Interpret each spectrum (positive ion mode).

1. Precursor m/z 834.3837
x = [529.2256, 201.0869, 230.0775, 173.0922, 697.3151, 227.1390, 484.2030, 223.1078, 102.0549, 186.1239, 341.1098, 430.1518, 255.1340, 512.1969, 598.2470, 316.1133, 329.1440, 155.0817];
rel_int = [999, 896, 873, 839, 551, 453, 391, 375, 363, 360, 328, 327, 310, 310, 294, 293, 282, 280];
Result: By mass alone: 173.0922 C7H13N2O3+, 155.0817 C7H11N2O2+, 102.0549 C4H8NO2+. Observed at 1.6 min.

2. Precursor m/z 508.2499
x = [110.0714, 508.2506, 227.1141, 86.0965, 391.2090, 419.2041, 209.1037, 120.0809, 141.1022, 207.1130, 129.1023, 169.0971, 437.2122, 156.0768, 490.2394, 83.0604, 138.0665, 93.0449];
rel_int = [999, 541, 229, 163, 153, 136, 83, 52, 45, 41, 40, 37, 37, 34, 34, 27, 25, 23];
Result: By mass alone: 120.0809 C8H10N+, 110.0714 C5H8N3+, 86.0965 C5H12N+. Observed at 1.6 min.

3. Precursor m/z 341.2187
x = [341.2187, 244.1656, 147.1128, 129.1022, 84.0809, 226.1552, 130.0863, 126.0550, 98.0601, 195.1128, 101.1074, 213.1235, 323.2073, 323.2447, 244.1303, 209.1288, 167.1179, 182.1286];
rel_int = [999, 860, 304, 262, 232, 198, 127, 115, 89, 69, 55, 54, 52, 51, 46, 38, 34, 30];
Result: [M+H]+ of C16H28N4O4; probably prolylprolyllysine, NCCCCC(NC(=O)C1CCCN1C(=O)C1CCCN1)C(=O)O or a near isomer. Likely class: Polypeptides. (p = 0.89). Observed at 1.6 min.
Ranked candidates for C16H28N4O4 [M+H]+: prolylprolyllysine, NCCCCC(NC(=O)C1CCCN1C(=O)C1CCCN1)C(=O)O 0.45; none of these 0.55
Annotated peaks: 84.0809: C5H10N+; 98.0601: C5H8NO+; 101.1074: C5H13N2+; 126.0550: C6H8NO2+; 129.1022: C6H13N2O+; 130.0863: C6H12NO2+; 147.1128: C6H15N2O2+; 195.1128: C10H15N2O2+; 209.1288: C11H17N2O2+; 213.1235: C10H17N2O3+; 226.1552: C11H20N3O2+; 244.1303: C10H18N3O4+ (C6H11N lost); 244.1656: C11H22N3O3+ (C5H7NO lost); 323.2073: C16H27N4O3+ (H2O lost); 341.2187: C16H29N4O4+ precursor

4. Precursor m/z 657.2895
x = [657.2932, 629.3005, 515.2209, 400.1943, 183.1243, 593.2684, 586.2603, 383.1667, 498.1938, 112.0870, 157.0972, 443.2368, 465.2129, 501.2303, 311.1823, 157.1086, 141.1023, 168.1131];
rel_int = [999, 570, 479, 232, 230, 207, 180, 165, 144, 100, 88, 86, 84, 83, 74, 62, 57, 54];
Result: By mass alone: 168.1131 C8H14N3O+, 157.1086 C6H13N4O+, 157.0972 C7H13N2O2+, 141.1023 C7H13N2O+, 112.0870 C5H10N3+. Observed at 1.6 min.

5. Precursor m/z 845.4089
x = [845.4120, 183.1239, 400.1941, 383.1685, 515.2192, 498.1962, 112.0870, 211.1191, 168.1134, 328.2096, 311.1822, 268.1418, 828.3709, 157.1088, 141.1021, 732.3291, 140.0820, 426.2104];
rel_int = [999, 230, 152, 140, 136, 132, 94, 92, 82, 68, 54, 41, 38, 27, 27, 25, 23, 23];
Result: By mass alone: 168.1134 C8H14N3O+, 157.1088 C6H13N4O+, 141.1021 C7H13N2O+, 140.0820 C6H10N3O+, 112.0870 C5H10N3+. Observed at 1.6 min.

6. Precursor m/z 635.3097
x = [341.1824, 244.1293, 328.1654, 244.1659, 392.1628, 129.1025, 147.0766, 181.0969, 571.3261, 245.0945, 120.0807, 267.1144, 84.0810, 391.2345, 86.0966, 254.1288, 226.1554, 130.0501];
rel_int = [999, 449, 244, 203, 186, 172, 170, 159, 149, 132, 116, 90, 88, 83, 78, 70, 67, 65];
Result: By mass alone: 147.0766 C5H11N2O3+, 130.0501 C5H8NO3+, 129.1025 C6H13N2O+, 120.0807 C8H10N+, 86.0966 C5H12N+, 84.0810 C5H10N+. Observed at 1.6 min.

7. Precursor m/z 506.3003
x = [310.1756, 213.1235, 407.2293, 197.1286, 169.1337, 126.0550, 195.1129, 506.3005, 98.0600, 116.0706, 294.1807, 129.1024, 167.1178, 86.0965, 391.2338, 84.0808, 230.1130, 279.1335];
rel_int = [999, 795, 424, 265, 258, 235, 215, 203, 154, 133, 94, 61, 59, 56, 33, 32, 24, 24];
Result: By mass alone: 169.1337 C9H17N2O+, 167.1178 C9H15N2O+, 129.1024 C6H13N2O+, 126.0550 C6H8NO2+, 116.0706 C5H10NO2+, 98.0600 C5H8NO+, 86.0965 C5H12N+. Observed at 1.6 min.

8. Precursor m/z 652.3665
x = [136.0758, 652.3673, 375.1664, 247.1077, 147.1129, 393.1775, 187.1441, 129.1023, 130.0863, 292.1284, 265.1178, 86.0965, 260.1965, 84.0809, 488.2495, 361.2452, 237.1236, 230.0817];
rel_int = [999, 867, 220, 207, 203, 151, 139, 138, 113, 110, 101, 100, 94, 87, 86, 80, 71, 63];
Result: Best ion formula, uncertain: C30H50N7O9+. This spectrum alone may not be enough to confirm it. (p = 0.51). Observed at 1.5 min.
Annotated peaks: 84.0809: C5H10N+; 86.0965: C5H12N+; 129.1023: C6H13N2O+; 130.0863: C6H12NO2+; 136.0758: C8H10NO+; 147.1129: C6H15N2O2+; 187.1441: C9H19N2O2+; 230.0817: C13H12NO3+; 237.1236: C12H17N2O3+; 247.1077: C13H15N2O3+; 260.1965: C12H26N3O3+; 265.1178: C13H17N2O4+; 292.1284: C14H18N3O4+; 361.2452: C16H33N4O5+; 393.1775: C18H25N4O6+; 488.2495: C24H34N5O6+; 652.3673: C30H50N7O9+ precursor

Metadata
Organism: Bacillus subtilis
Instrument: Q-Exactive
Genotype: wild type
Title: SystemWide MS course MZmine-GNPS tutorial Test Data
Keywords: Metabolomics, MZmine, GNPS, test data
